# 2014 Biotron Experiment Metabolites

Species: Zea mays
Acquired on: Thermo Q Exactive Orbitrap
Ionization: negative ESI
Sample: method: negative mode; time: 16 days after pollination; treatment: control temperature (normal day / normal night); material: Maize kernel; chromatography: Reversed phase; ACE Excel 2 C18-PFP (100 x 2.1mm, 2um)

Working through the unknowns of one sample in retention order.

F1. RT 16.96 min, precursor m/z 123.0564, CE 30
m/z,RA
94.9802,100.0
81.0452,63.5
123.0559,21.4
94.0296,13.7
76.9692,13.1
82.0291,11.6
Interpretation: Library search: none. No confident formula. Fragments with one fitting formula: 94.0296 C5H4NO-, 81.0452 C4H5N2-. The spectrum may be mixed.

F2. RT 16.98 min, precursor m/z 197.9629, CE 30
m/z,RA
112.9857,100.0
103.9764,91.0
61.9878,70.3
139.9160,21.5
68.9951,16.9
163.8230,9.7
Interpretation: Reads as inorganic or metal-containing ion.

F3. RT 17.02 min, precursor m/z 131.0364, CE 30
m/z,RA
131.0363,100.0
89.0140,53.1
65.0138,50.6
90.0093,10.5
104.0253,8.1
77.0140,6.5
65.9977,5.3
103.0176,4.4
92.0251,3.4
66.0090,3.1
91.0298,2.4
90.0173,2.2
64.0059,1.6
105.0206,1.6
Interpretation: The ion at 65.0138 would be the monomer if this is a proton-bound dimer. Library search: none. No confident formula.

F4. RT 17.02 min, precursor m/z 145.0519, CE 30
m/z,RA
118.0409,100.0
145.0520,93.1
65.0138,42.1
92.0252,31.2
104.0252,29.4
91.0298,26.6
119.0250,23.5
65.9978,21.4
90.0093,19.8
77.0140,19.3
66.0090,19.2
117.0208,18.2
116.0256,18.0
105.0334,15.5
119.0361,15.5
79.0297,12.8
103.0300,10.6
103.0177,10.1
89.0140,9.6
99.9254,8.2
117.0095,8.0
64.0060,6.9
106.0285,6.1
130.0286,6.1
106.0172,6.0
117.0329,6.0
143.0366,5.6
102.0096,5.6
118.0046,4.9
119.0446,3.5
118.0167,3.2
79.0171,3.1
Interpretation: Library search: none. No confident formula. Fragments with one fitting formula: 119.0361 C5H3N4-, 118.0409 C6H4N3-, 92.0252 C4H2N3-, 91.0298 C5H3N2-.

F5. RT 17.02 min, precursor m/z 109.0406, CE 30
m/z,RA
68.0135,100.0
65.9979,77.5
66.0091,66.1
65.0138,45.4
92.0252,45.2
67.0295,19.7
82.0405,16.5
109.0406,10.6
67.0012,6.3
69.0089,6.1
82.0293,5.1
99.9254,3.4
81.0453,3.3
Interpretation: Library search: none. No confident formula. Fragments with one fitting formula: 82.0293 C4H4NO-, 69.0089 C2HN2O-.

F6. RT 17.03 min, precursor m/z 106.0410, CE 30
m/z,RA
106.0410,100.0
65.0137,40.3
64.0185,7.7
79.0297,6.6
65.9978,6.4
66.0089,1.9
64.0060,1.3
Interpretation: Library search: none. No confident formula. Fragments with one fitting formula: 79.0297 C4H3N2-.

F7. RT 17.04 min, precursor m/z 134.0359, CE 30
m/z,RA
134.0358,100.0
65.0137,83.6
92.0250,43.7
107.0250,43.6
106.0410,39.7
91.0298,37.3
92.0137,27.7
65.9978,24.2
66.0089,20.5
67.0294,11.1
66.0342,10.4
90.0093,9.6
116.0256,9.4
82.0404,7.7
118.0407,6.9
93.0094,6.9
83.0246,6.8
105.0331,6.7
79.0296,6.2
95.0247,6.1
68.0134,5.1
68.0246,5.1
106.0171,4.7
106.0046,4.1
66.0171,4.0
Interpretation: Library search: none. No confident formula. Fragments with one fitting formula: 118.0407 C6H4N3-, 106.0410 C5H4N3-, 92.0250 C4H2N3-, 91.0298 C5H3N2-, 79.0296 C4H3N2-.

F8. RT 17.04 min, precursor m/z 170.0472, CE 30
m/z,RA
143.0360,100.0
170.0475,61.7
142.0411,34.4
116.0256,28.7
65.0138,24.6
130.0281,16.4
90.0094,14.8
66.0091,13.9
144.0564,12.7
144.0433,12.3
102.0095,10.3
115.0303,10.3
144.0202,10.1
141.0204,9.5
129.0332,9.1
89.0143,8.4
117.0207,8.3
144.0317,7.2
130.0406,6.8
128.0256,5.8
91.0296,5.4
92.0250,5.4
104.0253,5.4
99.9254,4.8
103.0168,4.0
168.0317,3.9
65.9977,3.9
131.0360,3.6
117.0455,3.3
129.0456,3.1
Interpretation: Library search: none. No confident formula. Fragments with one fitting formula: 92.0250 C4H2N3-, 91.0296 C5H3N2-.

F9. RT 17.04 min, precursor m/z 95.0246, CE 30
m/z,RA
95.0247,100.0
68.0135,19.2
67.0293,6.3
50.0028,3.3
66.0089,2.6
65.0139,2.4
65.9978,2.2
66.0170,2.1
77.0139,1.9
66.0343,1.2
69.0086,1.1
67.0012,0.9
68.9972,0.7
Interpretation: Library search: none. No confident formula.

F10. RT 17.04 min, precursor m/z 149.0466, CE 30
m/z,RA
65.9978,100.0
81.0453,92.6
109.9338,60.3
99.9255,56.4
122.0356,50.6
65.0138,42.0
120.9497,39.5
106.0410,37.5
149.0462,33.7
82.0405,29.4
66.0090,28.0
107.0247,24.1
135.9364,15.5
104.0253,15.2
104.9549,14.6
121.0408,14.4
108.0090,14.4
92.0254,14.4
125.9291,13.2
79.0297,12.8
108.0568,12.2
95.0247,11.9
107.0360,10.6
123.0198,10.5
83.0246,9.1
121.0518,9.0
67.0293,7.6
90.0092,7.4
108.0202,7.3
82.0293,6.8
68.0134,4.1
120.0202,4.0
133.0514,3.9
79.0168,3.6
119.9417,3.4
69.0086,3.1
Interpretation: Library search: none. No confident formula. Fragments with one fitting formula: 122.0356 C5H4N3O-, 121.0518 C5H5N4-, 108.0202 C4H2N3O-, 107.0360 C4H3N4-, 106.0410 C5H4N3-, 95.0247 C4H3N2O-, 92.0254 C4H2N3-, 82.0405 C3H4N3-, 82.0293 C4H4NO-, 81.0453 C4H5N2-, 79.0297 C4H3N2-.

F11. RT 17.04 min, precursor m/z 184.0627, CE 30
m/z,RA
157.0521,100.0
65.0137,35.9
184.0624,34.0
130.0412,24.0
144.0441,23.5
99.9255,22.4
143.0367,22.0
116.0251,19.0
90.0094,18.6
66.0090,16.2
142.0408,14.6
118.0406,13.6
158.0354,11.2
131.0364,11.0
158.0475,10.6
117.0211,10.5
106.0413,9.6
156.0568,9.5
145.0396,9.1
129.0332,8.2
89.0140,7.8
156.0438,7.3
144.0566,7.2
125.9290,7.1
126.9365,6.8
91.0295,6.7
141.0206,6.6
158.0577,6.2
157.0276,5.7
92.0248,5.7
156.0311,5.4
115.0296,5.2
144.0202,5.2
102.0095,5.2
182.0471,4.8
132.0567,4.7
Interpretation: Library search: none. No confident formula. Fragments with one fitting formula: 157.0521 C8H5N4-, 156.0568 C9H6N3-, 130.0412 C7H4N3-, 92.0248 C4H2N3-.

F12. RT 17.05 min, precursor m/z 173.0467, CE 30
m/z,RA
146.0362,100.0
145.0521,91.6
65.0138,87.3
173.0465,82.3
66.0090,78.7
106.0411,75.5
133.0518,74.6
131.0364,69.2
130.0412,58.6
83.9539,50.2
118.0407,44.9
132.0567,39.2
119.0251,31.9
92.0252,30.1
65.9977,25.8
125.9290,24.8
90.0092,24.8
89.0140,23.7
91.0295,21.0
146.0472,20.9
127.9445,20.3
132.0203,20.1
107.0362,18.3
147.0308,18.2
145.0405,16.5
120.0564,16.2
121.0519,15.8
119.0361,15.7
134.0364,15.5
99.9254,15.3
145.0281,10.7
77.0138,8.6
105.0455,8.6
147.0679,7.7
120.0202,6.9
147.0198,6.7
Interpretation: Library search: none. No confident formula. Fragments with one fitting formula: 145.0521 C7H5N4-, 133.0518 C6H5N4-, 130.0412 C7H4N3-, 119.0361 C5H3N4-, 118.0407 C6H4N3-, 107.0362 C4H3N4-, 106.0411 C5H4N3-, 105.0455 C6H5N2-, 92.0252 C4H2N3-. The spectrum may be mixed.

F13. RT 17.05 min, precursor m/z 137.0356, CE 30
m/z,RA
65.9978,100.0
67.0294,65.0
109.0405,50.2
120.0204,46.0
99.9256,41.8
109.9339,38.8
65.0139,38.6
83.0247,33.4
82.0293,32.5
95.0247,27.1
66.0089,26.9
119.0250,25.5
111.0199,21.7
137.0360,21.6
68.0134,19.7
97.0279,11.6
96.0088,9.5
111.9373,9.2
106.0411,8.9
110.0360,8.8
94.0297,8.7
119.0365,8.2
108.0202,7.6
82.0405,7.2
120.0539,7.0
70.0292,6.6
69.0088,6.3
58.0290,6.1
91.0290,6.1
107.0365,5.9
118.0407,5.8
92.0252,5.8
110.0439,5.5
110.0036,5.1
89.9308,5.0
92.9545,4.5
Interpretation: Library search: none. No confident formula. Fragments with one fitting formula: 111.0199 C4H3N2O2-, 109.0405 C5H5N2O-, 108.0202 C4H2N3O-, 107.0365 C4H3N4-, 96.0088 C4H2NO2-, 95.0247 C4H3N2O-, 94.0297 C5H4NO-, 92.0252 C4H2N3-, 83.0247 C3H3N2O-, 82.0293 C4H4NO-, 69.0088 C2HN2O-. The spectrum may be mixed.

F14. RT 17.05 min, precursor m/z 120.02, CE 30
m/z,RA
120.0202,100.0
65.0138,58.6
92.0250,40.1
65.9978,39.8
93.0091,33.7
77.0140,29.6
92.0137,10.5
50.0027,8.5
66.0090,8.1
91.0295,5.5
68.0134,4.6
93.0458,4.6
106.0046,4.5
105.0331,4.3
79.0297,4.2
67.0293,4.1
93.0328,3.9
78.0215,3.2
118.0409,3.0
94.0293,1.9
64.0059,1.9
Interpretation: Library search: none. No confident formula. Fragments with one fitting formula: 92.0250 C4H2N3-.

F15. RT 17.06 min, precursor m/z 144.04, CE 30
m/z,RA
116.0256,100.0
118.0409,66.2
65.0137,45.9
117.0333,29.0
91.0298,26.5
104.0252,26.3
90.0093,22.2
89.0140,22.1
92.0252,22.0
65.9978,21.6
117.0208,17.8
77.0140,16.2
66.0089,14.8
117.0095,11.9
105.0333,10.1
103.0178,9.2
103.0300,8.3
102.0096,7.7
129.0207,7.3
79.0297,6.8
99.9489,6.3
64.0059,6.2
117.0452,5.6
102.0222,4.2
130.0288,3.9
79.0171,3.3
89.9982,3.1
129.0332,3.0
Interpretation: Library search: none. No confident formula. Fragments with one fitting formula: 92.0252 C4H2N3-, 91.0298 C5H3N2-, 79.0297 C4H3N2-.

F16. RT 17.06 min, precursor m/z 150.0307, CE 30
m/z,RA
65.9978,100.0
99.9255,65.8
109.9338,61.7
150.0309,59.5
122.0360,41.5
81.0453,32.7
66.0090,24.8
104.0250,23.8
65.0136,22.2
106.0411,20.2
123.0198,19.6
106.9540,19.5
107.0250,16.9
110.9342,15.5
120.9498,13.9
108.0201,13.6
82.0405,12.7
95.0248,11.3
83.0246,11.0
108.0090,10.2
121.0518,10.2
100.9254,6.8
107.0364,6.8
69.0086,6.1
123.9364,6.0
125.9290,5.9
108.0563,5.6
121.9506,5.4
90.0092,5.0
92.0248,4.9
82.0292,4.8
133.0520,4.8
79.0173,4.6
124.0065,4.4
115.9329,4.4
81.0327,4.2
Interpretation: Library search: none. No confident formula. Fragments with one fitting formula: 123.0198 C5H3N2O2-, 122.0360 C5H4N3O-, 108.0201 C4H2N3O-, 106.0411 C5H4N3-, 95.0248 C4H3N2O-, 83.0246 C3H3N2O-.
